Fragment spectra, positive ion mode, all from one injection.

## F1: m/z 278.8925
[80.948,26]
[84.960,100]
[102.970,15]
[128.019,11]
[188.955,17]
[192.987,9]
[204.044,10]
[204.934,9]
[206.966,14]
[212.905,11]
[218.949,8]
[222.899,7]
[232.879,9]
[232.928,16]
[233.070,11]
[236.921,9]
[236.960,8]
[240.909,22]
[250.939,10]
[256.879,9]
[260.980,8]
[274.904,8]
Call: Likely inorganic or metal-containing ion. Eluted at 0.3 min.

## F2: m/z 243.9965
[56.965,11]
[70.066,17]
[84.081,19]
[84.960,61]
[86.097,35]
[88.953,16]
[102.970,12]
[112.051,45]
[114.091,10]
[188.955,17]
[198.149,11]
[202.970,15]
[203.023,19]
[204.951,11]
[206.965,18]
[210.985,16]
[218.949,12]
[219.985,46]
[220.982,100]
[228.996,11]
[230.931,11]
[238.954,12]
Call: Formula: undetermined. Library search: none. Eluted at 0.3 min.

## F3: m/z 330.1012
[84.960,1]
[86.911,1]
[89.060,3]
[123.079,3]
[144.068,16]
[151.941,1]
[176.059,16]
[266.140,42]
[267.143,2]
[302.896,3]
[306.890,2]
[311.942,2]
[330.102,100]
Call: Low-mass fragments fit 89.060 C4H9O2+. Formula: undetermined. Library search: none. Eluted at 0.8 min.

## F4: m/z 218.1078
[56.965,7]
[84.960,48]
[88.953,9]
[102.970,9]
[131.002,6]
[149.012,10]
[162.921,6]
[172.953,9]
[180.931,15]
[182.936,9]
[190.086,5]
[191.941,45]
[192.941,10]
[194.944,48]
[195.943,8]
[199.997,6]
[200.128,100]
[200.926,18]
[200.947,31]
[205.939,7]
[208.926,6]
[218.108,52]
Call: Formula: undetermined. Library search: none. Eluted at 1.7 min.

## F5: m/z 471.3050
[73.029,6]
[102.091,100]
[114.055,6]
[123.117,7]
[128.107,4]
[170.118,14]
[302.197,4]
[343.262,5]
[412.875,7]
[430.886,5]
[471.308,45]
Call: Low-mass fragments fit 170.118 C9H16NO2+, 123.117 C9H15+, 114.055 C5H8NO2+, 102.091 C5H12NO+, 73.029 C3H5O2+. Ranked ion formulas (unconfirmed): C24H43N2O7+ (78% of fragment height). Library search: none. Eluted at 2.4 min.

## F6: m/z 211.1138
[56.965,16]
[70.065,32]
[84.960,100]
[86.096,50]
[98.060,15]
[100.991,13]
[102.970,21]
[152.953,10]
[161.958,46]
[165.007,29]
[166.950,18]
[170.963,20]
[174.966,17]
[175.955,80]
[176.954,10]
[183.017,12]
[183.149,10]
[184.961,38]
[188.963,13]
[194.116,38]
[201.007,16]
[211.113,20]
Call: Formula: undetermined. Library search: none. Eluted at 2.5 min.

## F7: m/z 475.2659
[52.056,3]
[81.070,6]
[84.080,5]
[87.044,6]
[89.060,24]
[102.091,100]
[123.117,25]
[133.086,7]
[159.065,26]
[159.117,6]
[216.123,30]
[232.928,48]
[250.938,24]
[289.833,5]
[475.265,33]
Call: Low-mass fragments fit 159.117 C12H15+, 159.065 C7H11O4+, 133.086 C6H13O3+, 123.117 C9H15+, 102.091 C5H12NO+, 89.060 C4H9O2+, 87.044 C4H7O2+, 81.070 C6H9+. Possible markers: 89.060 (polyethylene glycol unit). Formula: undetermined. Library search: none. Eluted at 3.3 min.

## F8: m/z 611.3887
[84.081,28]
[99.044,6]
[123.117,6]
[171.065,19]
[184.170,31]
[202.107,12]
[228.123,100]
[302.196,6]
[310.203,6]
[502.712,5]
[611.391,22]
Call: Low-mass fragments fit 123.117 C9H15+, 99.044 C5H7O2+, 84.081 C5H10N+. Possible markers: 84.081 (lysine or pipecolate immonium). Ranked ion formulas (unconfirmed): C32H55N2O9+ (95% of fragment height). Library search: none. Eluted at 3.4 min.

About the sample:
Instrument: Q Exactive
Study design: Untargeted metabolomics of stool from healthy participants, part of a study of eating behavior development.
This injection: run type: blank; method: C18 RP-UHPLC, Q Exactive, positive mode
Dataset: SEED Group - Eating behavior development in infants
